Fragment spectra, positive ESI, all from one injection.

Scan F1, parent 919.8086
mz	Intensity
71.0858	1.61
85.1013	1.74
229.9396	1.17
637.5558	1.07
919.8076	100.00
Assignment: Best ion formula, uncertain: C59H108NaO5+. Elutes at 683 s. Collision energy 30.
Assigned peaks: 71.0858 C5H11+; 85.1013 C6H13+; 637.5558 C43H73O3+; 919.8076 C59H108NaO5+ (precursor)

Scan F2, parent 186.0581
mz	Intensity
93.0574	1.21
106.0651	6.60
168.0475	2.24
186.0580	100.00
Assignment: Best ion formula, uncertain: C8H12NO2S+. This spectrum alone may not be enough to confirm it. Elutes at 684 s. Collision energy 30.
Assigned peaks: 93.0574 C6H7N+•; 106.0651 C7H8N+ loss of CH4O2S; 168.0475 C8H10NOS+ loss of H2O; 186.0580 C8H12NO2S+ (precursor)

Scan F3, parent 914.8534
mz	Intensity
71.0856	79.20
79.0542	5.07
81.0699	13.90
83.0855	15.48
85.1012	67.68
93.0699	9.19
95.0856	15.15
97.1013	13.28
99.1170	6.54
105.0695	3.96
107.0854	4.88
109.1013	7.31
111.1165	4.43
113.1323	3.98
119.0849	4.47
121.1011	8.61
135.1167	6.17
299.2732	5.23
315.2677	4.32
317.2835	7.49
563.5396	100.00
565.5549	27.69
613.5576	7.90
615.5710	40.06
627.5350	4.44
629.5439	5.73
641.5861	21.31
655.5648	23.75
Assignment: C59H112NO5+; most likely C59H108O5 as [M+NH4]+. No structure assigned. Elutes at 685 s. Collision energy 30.
Assigned peaks: 71.0856 C5H11+; 79.0542 C6H7+; 81.0699 C6H9+; 83.0855 C6H11+; 85.1012 C6H13+; 93.0699 C7H9+; 95.0856 C7H11+; 97.1013 C7H13+; 99.1170 C7H15+; 107.0854 C8H11+; 109.1013 C8H13+; 111.1165 C8H15+; 119.0849 C9H11+; 121.1011 C9H13+; 135.1167 C10H15+; 299.2732 C22H35+; 315.2677 C22H35O+; 317.2835 C22H37O+; 563.5396 C37H71O3+; 565.5549 C37H73O3+; 615.5710 C41H75O3+; 641.5861 C43H77O3+

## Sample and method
Source: Homo sapiens
Mass spectrometer: Thermo Q Exactive HF hybrid Orbitrap
Sample metadata: time: 12 days; material: iPSC-derived cardiomyocytes; method: reversed phase C18, positive mode; genotype: HADHA mutant; mass range: lowmz; treatment: fatty acid supplementation
Title: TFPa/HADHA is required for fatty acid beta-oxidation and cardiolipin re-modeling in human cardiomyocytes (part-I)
